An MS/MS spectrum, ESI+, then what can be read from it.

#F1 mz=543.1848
137.0598 → 140 = C8H9O2+
171.0134 → 76 = C3H7O8+
199.0751 → 62 = C13H11O2+
209.0296 → 73 = C6H9O8+
211.0757 → 83 = C14H11O2+
221.0635 → 134 = C6H14NaO7+
292.0999 → 120
378.0878 → 60
395.1268 → 536
396.1306 → 273
397.1270 → 112 = C20H22NaO7+
467.1470 → 112
468.1613 → 85
543.1834 → 1000 = C26H32NaO11+ (precursor)
Ion formula probably C26H32NaO11+. This scan alone may not settle the call. Retention time: 2.6 min.
Ranked candidates for C26H32O11 [M+Na]+: 8% Symplocosin, COc1cc(C2OCC3C(c4ccc(OC5OC(CO)C(O)C(O)C5O)c(OC)c4)OCC23)ccc1O; 3% COc1ccc(C2OCC3C(c4ccc(OC5OC(CO)C(O)C(O)C5O)cc4)OC(O)C23)cc1OC; 89% not listed

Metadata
Organism or sample type: Zea mays
Acquired on: Q-Exactive
Study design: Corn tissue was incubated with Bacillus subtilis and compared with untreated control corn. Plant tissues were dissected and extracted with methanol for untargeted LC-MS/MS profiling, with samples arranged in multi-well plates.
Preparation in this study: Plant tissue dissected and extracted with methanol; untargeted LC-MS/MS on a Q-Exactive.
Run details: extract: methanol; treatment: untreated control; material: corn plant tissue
Title: Corn-Bacillus Interaction V
